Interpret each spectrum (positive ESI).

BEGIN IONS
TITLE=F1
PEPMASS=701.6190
105.070 4
131.085 4 C10H11+
355.299 10 C25H39O+
367.300 3
384.326 100 C26H42NO+
385.329 29
386.333 4
401.353 42 C26H45N2O+
402.355 12
665.598 28 C44H77N2O2+ loss of 2 H2O
666.600 14 C44H78N2O2+•
667.604 3
END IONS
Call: Tentative composition C44H81N2O4+. Likely class: Fatty Acyls. RT = 574 s.
Chance of each structure for C44H80N2O4 [M+H]+: CCCCCCC(O)CCCCCCCCCCC(=O)NCc1cccc(CNC(=O)CCCCCCCCCCC(O)CCCCCC)c1 28%; CCCCCCC(O)CCCCCCCCCCC(=O)NCc1ccc(CNC(=O)CCCCCCCCCCC(O)CCCCCC)cc1 17%; CCCCCCCC(O)CCCCCCCCCC(=O)NCc1cccc(CNC(=O)CCCCCCCCCC(O)CCCCCCC)c1 3%; something else 52%

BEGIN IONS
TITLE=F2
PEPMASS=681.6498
100.112 7 C6H14N+
364.356 22 C24H46NO+
365.362 6
381.382 92 C24H49N2O+
382.387 34
383.391 3
645.630 100 C42H81N2O2+ loss of 2 H2O
646.632 52
647.635 11
663.640 7 C42H83N2O3+ loss of H2O
664.639 6
END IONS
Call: [M+H]+ of C42H84N2O4; a weak lead is CCCCCCC(O)CCCCCCCCCCC(=O)NCCCCCCNC(=O)CCCCCCCCCCC(O)CCCCCC or something close to it. RT = 577 s.
Chance of each structure for C42H84N2O4 [M+H]+: CCCCCCC(O)CCCCCCCCCCC(=O)NCCCCCCNC(=O)CCCCCCCCCCC(O)CCCCCC 51%; CCCCCCCCC(O)CCCCCCCCC(=O)NCCCCCCNC(=O)CCCCCCCCC(O)CCCCCCCC 4%; something else 45%

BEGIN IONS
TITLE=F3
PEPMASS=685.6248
105.070 9 C8H9+
131.084 4
355.298 7 C25H39O+
384.326 66 C26H42NO+
385.330 17
386.342 100 C26H44NO+
387.346 26
388.349 5
401.353 24 C26H45N2O+
402.355 8
403.367 22 C26H47N2O+
404.370 6
667.615 20 C44H79N2O2+ loss of H2O
668.617 9
END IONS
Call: Tentative composition C44H81N2O3+. RT = 665 s.
Chance of each structure for C44H80N2O3 [M+H]+: CCCCCCCCCCCCCCCCCC(=O)NCc1cccc(CNC(=O)CCCCCCCCCCC(O)CCCCCC)c1 26%; something else 74%

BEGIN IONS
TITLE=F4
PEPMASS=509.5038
225.235 4
226.214 19 C14H28NO+
227.223 5
243.246 4
253.263 11 C16H33N2+
254.247 100 C16H32NO+
255.250 18
256.260 4
271.271 12
281.295 11 C18H37N2+
282.278 94 C18H36NO+
283.283 23
299.304 12 C18H39N2O+
309.327 5 C20H41N2+
310.309 26 C20H40NO+
311.313 7
327.338 3
509.505 3 C32H65N2O2+ (precursor)
END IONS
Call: [M+H]+ of C32H64N2O2; a weak lead is N-[2-(tetradecanoylamino)ethyl]hexadecanamide, CCCCCCCCCCCCCCCC(=O)NCCNC(=O)CCCCCCCCCCCCC or something close to it. RT = 671 s.
Chance of each structure for C32H64N2O2 [M+H]+: N-[2-(tetradecanoylamino)ethyl]hexadecanamide, CCCCCCCCCCCCCCCC(=O)NCCNC(=O)CCCCCCCCCCCCC 50%; something else 50%

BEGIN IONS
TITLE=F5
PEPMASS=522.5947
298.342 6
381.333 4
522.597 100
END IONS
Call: Tentative composition C36H76N+. A better scan would help confirm this. RT = 677 s

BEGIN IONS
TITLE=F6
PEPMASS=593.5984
309.324 16 C20H41N2+
310.309 100 C20H40NO+
311.315 23
327.335 33 C20H43N2O+
328.337 11
593.602 9 C38H77N2O2+ (precursor)
END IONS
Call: [M+H]+ of C38H76N2O2; probably CCCCCCCCCCCCCCCCCC(=O)NCCNC(=O)CCCCCCCCCCCCCCCCC or a near isomer. Likely class: Fatty Acyls. RT = 714 s.
Chance of each structure for C38H76N2O2 [M+H]+: CCCCCCCCCCCCCCCCCC(=O)NCCNC(=O)CCCCCCCCCCCCCCCCC 75%; something else 25%

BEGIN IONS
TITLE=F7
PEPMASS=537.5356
281.295 14 C18H37N2+
282.279 100 C18H36NO+
283.282 19
299.306 18 C18H39N2O+
300.308 5
END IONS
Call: [M+H]+ of C34H68N2O2; a weak lead is N-[2-(hexadecanoylamino)ethyl]hexadecanamide, CCCCCCCCCCCCCCCC(=O)NCCNC(=O)CCCCCCCCCCCCCCC or something close to it. Likely class: Fatty Acyls. RT = 720 s.
Chance of each structure for C34H68N2O2 [M+H]+: N-[2-(hexadecanoylamino)ethyl]hexadecanamide, CCCCCCCCCCCCCCCC(=O)NCCNC(=O)CCCCCCCCCCCCCCC 68%; something else 32%

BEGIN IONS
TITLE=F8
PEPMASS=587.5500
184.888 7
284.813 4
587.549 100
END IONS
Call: Composition C36H72N2NaO2+; not identified further. Another ion of the same compound would help confirm this. RT = 788 s

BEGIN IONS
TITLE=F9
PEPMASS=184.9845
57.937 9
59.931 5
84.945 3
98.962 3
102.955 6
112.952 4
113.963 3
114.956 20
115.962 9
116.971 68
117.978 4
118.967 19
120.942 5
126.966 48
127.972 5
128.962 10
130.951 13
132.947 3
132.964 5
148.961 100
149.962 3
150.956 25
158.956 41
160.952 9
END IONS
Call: Reads as inorganic or metal-containing ion. RT = 793 s

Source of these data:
Acquired on: maXis
Method: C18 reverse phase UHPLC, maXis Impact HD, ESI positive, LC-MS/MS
Run type: blank
Project: GFOP - Food - Italy - Italy plate1
Repository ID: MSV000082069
